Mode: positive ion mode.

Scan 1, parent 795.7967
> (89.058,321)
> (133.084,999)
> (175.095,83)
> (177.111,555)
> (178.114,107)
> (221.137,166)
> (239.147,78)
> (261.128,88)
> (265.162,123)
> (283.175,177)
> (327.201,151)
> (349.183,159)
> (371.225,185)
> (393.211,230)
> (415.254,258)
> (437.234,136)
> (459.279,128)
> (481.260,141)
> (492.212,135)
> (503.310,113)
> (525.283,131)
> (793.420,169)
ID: Small ions: 89.058 C4H9O2+. No confident formula. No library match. RT = 4.3 min

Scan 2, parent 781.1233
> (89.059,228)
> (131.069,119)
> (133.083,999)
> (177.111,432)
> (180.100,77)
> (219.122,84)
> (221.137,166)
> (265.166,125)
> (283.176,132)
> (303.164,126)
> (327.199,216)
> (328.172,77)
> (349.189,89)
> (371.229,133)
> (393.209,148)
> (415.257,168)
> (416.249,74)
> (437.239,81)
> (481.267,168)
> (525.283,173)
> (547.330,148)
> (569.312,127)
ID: Small ions: 89.059 C4H9O2+. No confident formula. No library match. RT = 4.3 min

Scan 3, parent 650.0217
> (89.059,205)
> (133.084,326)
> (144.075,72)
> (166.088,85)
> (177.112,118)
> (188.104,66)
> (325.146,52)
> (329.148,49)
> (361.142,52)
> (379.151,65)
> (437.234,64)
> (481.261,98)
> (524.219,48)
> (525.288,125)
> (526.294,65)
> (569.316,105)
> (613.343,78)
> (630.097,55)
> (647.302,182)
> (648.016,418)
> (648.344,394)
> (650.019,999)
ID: Small ions: 89.059 C4H9O2+. No confident formula. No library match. RT = 4.3 min

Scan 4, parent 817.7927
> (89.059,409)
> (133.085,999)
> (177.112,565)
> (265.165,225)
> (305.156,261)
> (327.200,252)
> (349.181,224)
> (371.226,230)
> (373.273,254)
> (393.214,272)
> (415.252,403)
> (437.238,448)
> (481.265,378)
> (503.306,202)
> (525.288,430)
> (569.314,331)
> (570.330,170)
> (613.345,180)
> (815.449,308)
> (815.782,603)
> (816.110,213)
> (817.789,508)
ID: Small ions: 89.059 C4H9O2+. No confident formula. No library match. RT = 4.3 min

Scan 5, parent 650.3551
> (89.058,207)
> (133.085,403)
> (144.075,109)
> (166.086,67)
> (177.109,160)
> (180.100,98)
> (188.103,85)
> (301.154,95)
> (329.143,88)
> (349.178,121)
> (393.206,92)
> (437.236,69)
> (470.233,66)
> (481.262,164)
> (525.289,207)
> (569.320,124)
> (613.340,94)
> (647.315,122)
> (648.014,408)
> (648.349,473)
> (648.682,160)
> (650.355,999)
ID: Small ions: 166.086 C9H12NO2+, 144.075 C5H10N3O2+, 89.058 C4H9O2+. No confident formula. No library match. RT = 4.3 min

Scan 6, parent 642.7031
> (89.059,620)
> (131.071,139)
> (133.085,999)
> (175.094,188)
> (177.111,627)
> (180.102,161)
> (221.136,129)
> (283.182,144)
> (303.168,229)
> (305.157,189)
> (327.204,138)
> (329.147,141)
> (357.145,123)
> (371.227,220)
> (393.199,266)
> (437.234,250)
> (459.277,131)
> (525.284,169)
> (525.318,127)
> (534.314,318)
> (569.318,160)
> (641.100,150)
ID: Small ions: 89.059 C4H9O2+. No confident formula. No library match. RT = 4.3 min

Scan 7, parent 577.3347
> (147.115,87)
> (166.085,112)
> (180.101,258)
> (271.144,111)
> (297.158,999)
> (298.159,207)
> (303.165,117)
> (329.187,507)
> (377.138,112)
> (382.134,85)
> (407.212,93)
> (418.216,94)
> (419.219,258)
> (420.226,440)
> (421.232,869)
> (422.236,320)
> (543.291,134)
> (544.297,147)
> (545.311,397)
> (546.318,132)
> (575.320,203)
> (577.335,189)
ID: Small ions: 147.115 C11H15+. No confident formula. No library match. RT = 4.4 min

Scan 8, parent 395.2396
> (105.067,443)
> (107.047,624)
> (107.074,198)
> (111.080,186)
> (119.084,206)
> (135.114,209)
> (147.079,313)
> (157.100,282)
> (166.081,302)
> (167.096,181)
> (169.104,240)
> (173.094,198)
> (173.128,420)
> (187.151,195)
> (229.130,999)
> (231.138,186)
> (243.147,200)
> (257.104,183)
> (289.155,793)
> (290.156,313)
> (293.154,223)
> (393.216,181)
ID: Small ions: 157.100 C12H13+, 119.084 C9H11+. No confident formula. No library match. RT = 5.0 min

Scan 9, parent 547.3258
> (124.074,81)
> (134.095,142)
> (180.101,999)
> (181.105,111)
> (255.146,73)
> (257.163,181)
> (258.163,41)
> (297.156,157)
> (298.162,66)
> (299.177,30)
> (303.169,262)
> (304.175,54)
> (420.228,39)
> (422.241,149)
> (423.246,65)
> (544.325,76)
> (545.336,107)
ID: Ion formula probably C32H43N4O4+. RT = 5.3 min.
Peak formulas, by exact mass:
  124.074 C7H10NO+
  134.095 C9H12N+
  180.101 C10H14NO2+
  255.146 C16H19N2O+
  257.163 C16H21N2O+
  297.156 C18H21N2O2+
  303.169 C17H23N2O3+

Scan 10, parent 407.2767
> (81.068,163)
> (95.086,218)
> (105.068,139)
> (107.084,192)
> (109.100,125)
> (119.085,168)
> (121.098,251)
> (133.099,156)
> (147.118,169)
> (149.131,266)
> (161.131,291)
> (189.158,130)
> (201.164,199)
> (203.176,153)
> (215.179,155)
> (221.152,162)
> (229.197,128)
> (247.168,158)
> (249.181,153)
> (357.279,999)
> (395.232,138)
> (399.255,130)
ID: Composition C24H39O5+; not identified further. Likely class: Steroids and steroid derivatives. RT = 6.0 min.
Peak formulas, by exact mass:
  81.068 C6H9+
  105.068 C8H9+
  107.084 C8H11+
  109.100 C8H13+
  119.085 C9H11+
  133.099 C10H13+
  149.131 C11H17+
  161.131 C12H17+
  203.176 C15H23+
  215.179 C16H23+ loss of C8H16O5
  221.152 C14H21O2+ loss of C10H18O3
  247.168 C16H23O2+ loss of C8H16O3
  249.181 C16H25O2+ loss of C8H14O3

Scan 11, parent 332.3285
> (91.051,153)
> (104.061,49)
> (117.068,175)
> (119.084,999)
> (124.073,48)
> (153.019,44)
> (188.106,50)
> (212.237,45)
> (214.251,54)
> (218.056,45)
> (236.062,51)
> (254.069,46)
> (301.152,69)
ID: Tentatively dodecyl-[(4-ethylphenyl)methyl]-dimethylazanium, CCCCCCCCCCCC[N+](C)(C)Cc1ccc(CC)cc1 or a related isomer (C23H42N, [M]+). RT = 6.9 min.
Possible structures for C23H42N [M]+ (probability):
  dodecyl-[(4-ethylphenyl)methyl]-dimethylazanium, CCCCCCCCCCCC[N+](C)(C)Cc1ccc(CC)cc1 57%
  something else 43%
Peak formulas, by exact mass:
  117.068 C9H9+
  119.084 C9H11+
  212.237 C14H30N+ loss of C9H12
  214.251 C14H32N+ loss of C9H10

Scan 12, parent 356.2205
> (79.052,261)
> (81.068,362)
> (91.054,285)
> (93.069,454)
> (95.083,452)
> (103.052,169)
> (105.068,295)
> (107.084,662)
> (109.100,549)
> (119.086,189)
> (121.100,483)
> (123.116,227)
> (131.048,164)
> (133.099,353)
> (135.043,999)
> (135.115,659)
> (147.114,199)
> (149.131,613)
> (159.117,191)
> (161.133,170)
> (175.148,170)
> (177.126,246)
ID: Ion formula probably C22H30NO3+. RT = 6.9 min.
Peak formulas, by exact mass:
  79.052 C6H7+
  81.068 C6H9+
  91.054 C7H7+
  93.069 C7H9+
  103.052 C8H7+
  105.068 C8H9+
  107.084 C8H11+
  109.100 C8H13+
  121.100 C9H13+
  123.116 C9H15+
  131.048 C9H7O+
  133.099 C10H13+
  135.043 C8H7O2+
  135.115 C10H15+
  147.114 C11H15+
  149.131 C11H17+
  177.126 C12H17O+ loss of C10H13NO2

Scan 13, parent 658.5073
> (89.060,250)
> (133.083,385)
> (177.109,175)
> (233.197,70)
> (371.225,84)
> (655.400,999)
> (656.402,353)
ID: Likely formula C33H68O11 ([M+NH4]+, ion C33H72NO11+). Much of the strong signal is not assigned to this ion. RT = 7.5 min

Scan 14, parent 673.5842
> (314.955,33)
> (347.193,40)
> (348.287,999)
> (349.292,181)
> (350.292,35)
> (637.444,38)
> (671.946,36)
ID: Formula candidates: C42H77N2O4+ (76% of fragment height). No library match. RT = 7.7 min

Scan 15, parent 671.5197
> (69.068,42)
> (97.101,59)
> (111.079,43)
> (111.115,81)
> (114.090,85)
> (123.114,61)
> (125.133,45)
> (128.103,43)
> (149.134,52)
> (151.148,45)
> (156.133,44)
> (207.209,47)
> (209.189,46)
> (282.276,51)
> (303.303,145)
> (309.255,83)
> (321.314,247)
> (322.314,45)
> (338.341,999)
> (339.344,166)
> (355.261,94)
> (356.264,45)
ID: Small ions: 111.115 C8H15+, 97.101 C7H13+. No confident formula. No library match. RT = 9.3 min

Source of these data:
Source: Homo sapiens
Mass spectrometer: maXis
Preparation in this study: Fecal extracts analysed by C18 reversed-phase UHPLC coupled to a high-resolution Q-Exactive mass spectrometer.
Material: feces
Clinical group: ulcerative colitis
Dataset: IBD Severity Part 2 Human Samples
